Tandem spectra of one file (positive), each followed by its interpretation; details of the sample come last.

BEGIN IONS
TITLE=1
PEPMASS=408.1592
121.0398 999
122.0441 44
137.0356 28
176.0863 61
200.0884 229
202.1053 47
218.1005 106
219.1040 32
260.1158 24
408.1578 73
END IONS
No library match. Candidate ion formulas, none certain: C19H26N3O5S+, score 0.16. RT = 17 s

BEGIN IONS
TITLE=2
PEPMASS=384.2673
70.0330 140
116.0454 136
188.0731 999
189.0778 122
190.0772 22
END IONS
Ion formula probably C23H34N3O2+. Some main peaks are unassigned, so the spectrum may be mixed. RT = 345 s

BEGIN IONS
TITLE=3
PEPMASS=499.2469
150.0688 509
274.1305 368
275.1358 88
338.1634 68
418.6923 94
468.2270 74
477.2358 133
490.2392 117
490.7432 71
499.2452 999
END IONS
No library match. Candidate ion formulas, none certain: C27H35N2O7+, score 0.10. RT = 182 s

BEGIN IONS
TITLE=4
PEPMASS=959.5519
150.0696 135
209.1117 301
308.1497 351
326.1606 409
386.1998 999
387.2025 257
439.2497 474
440.2539 130
800.4614 150
941.5391 222 C47H73N8O12+ (loss of H2O)
END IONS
Ion formula probably C47H75N8O13+. Estimated probability 0.53. RT = 182 s

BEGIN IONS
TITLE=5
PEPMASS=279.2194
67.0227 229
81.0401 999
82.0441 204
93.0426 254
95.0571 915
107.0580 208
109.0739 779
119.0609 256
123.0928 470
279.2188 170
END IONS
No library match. Formula: undetermined. RT = 376 s

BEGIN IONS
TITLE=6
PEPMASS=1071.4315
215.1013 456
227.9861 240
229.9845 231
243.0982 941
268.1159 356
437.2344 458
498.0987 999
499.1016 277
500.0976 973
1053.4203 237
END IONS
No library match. Formula: undetermined. Mass differences fit H2O to 1053.4203. RT = 224 s

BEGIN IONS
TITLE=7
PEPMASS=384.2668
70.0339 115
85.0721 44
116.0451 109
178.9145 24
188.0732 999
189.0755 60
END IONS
Ion formula probably C23H34N3O2+. Some main peaks are unassigned, so the spectrum may be mixed. RT = 344 s

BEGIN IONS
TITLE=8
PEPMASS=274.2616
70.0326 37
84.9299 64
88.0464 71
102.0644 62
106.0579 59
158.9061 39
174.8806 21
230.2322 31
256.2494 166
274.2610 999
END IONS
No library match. Formula: undetermined. Mass differences fit H2O to 256.2494. RT = 214 s

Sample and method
Sample origin: Cyanobacteria
MS platform: maXis
Method: C18 reversed phase, ESI, maXis Q-TOF
Title: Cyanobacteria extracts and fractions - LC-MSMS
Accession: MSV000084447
